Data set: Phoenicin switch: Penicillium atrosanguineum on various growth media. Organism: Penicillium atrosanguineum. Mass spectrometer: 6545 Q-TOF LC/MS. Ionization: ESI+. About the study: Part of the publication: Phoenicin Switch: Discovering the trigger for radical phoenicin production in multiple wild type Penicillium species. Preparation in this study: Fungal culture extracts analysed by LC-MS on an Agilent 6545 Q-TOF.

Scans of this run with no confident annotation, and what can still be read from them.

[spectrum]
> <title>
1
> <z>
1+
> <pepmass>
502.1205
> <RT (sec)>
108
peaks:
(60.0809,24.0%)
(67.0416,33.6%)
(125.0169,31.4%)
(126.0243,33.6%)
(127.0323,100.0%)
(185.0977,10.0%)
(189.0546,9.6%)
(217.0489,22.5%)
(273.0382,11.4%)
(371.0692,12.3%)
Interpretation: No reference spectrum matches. No confident formula. Low-mass fragments fit 60.0809 C3H10N+.

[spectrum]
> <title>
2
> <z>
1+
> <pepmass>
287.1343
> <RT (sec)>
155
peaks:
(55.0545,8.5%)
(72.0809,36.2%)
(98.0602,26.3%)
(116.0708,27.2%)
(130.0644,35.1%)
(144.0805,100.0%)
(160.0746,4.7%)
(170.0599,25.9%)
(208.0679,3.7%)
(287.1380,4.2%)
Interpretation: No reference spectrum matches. Ranked ion formulas (unconfirmed): C11H19N4O5+ 0.35. Low-mass fragments fit 144.0805 C10H10N+, 130.0644 C9H8N+, 116.0708 C5H10NO2+, 98.0602 C5H8NO+, 72.0809 C4H10N+, 55.0545 C4H7+. Often a marker: 130.0644 (indole methylene); isomers are possible.

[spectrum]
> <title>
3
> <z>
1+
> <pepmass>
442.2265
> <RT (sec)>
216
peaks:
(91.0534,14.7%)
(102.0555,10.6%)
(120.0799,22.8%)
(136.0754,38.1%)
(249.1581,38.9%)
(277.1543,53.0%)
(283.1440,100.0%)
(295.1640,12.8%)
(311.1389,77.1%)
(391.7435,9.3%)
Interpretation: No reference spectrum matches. No confident formula. Low-mass fragments fit 120.0799 C8H10N+, 102.0555 C4H8NO2+, 91.0534 C7H7+. Often a marker: 120.0799 (phenylalanine immonium); isomers are possible.

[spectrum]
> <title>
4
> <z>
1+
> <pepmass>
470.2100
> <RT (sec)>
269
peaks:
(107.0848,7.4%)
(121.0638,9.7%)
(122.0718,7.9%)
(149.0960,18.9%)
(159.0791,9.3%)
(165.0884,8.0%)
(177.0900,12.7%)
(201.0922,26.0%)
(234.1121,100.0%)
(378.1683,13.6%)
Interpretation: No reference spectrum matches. Ranked ion formulas (unconfirmed): C25H32N3O4S+ 0.58. The first would be C25H31N3O4S as [M+H]+. Under C25H32N3O4S+: assigned ions: 378.1683 C23H24NO4+, 234.1121 C13H16NO3+, 177.0900 C11H13O2+, 149.0960 C10H13O+, 122.0718 C6H8N3+, 121.0638 C8H9O+, 107.0848 C8H11+.

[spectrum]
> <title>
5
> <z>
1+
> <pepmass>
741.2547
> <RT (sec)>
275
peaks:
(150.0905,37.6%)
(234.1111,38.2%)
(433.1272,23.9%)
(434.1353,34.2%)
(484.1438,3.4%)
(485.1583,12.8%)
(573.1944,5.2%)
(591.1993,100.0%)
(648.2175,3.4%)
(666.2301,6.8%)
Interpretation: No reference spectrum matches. Ranked ion formulas (unconfirmed): C29H45N2O20+ 0.20.

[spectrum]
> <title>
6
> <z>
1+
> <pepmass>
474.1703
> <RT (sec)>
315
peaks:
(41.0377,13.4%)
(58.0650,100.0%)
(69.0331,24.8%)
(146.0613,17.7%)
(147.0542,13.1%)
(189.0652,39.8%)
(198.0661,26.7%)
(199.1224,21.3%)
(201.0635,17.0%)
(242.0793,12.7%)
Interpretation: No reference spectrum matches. No confident formula. Low-mass fragments fit 58.0650 C3H8N+, 41.0377 C3H5+.

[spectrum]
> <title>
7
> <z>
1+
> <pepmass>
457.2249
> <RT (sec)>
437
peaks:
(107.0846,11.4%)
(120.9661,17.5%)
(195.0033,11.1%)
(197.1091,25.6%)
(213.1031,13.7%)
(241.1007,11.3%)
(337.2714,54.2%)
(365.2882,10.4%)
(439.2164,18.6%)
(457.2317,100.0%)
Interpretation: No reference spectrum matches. No confident formula. Precursor loses H2O to 439.2164. Low-mass fragments fit 107.0846 C8H11+.

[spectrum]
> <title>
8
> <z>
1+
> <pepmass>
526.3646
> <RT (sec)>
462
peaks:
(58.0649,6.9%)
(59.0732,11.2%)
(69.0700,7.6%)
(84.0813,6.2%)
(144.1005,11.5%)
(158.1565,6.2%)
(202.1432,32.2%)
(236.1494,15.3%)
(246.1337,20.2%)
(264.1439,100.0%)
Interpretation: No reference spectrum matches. No confident formula. Low-mass fragments fit 84.0813 C5H10N+, 69.0700 C5H9+, 58.0649 C3H8N+.
